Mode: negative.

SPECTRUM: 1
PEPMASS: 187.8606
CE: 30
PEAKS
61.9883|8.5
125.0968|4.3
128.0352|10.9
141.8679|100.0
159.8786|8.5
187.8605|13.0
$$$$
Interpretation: Reads as inorganic or metal-containing ion. (p = 0.80). Elutes at 0.8 min.

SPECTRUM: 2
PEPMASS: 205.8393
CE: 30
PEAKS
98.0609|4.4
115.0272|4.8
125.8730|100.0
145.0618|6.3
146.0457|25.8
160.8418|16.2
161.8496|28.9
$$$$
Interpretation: Reads as inorganic or metal-containing ion. (p = 0.80). Elutes at 0.8 min.

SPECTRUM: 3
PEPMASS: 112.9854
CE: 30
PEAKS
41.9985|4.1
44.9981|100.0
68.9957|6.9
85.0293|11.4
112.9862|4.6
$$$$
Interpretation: C2F3O2-; most likely C2HF3O2 as [M-H]-. No structure assigned. Some main peaks are unassigned, so the spectrum may be mixed. Elutes at 0.8 min.

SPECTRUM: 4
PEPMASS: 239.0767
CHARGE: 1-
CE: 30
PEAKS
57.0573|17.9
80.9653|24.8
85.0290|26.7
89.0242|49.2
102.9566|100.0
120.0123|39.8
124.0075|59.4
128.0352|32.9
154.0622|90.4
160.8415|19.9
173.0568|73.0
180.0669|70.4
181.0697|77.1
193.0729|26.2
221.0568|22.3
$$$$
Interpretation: Ion formula probably C8H15O8-. Some main peaks are unassigned, so the spectrum may be mixed. Elutes at 0.8 min.

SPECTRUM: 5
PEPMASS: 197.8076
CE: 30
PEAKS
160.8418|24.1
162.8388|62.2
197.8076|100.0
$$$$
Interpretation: Reads as inorganic or metal-containing ion. (p = 0.65). Elutes at 0.8 min.

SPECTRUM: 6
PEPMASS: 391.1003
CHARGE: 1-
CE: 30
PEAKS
92.9275|19.8
119.0342|16.7 <C4H7O4->
221.9514|40.6
333.0581|26.0 <C10H18ClO10- (loss of C3H6O)>
355.1241|100.0 <C13H23O11- (loss of HCl)>
391.1012|20.4 <C13H24ClO11- (precursor)>
$$$$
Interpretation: Ion formula probably C13H24ClO11-. (p = 0.54). Elutes at 0.8 min.

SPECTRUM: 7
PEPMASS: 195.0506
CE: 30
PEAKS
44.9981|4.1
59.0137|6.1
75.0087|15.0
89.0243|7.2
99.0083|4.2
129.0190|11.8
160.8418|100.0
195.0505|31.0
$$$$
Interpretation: Ion formula C6H11O7-; adduct and structure open. Some main peaks are unassigned, so the spectrum may be mixed. The spectrum may be mixed. Elutes at 0.8 min.

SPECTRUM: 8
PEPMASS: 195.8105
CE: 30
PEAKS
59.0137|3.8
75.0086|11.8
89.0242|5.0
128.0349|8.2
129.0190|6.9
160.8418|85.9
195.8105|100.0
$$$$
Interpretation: Reads as inorganic or metal-containing ion. A better scan would help confirm this. (p = 0.69). Elutes at 0.8 min.

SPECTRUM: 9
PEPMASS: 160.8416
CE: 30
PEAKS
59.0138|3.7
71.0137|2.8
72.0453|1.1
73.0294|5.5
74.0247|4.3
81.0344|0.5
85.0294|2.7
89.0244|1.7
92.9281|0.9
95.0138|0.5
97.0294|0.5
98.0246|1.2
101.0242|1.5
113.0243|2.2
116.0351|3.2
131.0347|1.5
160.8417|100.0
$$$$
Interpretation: No confident formula. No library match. Elutes at 0.8 min.

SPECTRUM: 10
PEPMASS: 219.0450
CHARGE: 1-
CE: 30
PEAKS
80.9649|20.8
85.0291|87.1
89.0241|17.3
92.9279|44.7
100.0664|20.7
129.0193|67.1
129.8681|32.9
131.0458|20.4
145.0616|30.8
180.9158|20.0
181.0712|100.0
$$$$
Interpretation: No confident formula. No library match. Elutes at 0.8 min.

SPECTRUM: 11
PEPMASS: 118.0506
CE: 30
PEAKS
59.0138|9.8 <C2H3O2- (loss of C2H5NO)>
74.0246|100.0 <C2H4NO2- (loss of C2H4O)>
118.0507|58.1 <C4H8NO3- (precursor)>
$$$$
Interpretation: Tentatively threonine, CC(O)C(N)C(=O)O (C4H9NO3, [M-H]-). (p = 0.70). Elutes at 0.8 min.
Candidates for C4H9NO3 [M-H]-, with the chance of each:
threonine, CC(O)C(N)C(=O)O 0.70
none of these 0.30

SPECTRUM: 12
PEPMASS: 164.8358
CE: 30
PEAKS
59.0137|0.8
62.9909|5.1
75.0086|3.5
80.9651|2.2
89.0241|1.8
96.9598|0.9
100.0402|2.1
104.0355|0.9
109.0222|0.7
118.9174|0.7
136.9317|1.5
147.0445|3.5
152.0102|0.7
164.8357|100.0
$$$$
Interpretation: No confident formula. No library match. Elutes at 0.8 min.

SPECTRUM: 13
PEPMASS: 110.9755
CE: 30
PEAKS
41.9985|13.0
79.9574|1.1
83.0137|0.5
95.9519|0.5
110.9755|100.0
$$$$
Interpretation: Ion formula CH3O4S-; adduct and structure open. Elutes at 0.8 min.

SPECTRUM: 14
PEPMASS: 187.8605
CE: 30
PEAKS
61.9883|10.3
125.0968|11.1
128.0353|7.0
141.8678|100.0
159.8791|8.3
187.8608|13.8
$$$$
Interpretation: Reads as inorganic or metal-containing ion. (p = 0.80). Elutes at 0.8 min.

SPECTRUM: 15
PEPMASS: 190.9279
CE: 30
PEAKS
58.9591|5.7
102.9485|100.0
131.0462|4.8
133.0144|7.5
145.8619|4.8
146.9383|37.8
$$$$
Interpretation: Reads as inorganic or metal-containing ion. (p = 0.80). Elutes at 0.8 min.

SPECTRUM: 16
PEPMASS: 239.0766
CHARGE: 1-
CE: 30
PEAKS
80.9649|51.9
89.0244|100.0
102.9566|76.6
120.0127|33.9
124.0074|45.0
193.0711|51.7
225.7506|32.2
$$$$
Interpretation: Ion formula C8H15O8-; adduct and structure open. Elutes at 0.8 min.

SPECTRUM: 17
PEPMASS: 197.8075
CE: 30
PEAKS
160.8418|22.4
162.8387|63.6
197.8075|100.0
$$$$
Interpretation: Reads as inorganic or metal-containing ion. (p = 0.80). Elutes at 0.8 min.

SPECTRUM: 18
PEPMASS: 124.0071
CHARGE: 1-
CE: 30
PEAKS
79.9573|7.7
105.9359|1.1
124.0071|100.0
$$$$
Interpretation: Likely Taurine, NCCS(=O)(=O)O (C2H7NO3S, [M-H]-). (p = 0.71). Elutes at 0.9 min.
Candidates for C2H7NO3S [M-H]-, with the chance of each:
Taurine, NCCS(=O)(=O)O 0.71
none of these 0.29

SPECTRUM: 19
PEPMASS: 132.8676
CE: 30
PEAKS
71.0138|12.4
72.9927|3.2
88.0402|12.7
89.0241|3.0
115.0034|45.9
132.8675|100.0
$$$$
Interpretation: No confident formula. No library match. Elutes at 0.9 min.

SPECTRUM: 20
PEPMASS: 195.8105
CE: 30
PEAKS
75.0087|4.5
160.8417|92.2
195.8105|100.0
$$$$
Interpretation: Reads as inorganic or metal-containing ion. A better scan would help confirm this. (p = 0.77). Elutes at 0.9 min.

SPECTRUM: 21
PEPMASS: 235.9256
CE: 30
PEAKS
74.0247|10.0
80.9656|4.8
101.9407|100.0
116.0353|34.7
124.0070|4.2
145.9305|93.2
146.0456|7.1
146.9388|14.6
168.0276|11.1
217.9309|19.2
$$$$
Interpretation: Reads as inorganic or metal-containing ion. A better scan would help confirm this. (p = 0.78). Elutes at 0.9 min.

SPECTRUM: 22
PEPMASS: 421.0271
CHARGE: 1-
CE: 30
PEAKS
152.9955|33.4
171.0058|4.8
245.0426|100.0 <C6H14O8P->
328.9798|50.3 <C6H12NaO10P2- (loss of C3H8O3)>
421.0261|60.6 <C9H20NaO13P2- (precursor)>
$$$$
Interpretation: Tentatively bis(glycerophospho)glycerol, O=P(O)(OCC(O)CO)OCC(O)COP(=O)(O)OCC(O)CO (C9H22O13P2, [M+Na-2H]-). This ion alone may not settle the call. (p = 0.58). Elutes at 0.9 min.

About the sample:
Organism or sample type: Mus musculus
Mass spectrometer: Thermo Orbitrap Exploris 120
This injection: dose: 12 mg/kg; extract: 80% methanol-water; material: ileal contents; strain: C57BL/6J; treatment: sodium fluoride (gavage); time: 8 weeks
Title: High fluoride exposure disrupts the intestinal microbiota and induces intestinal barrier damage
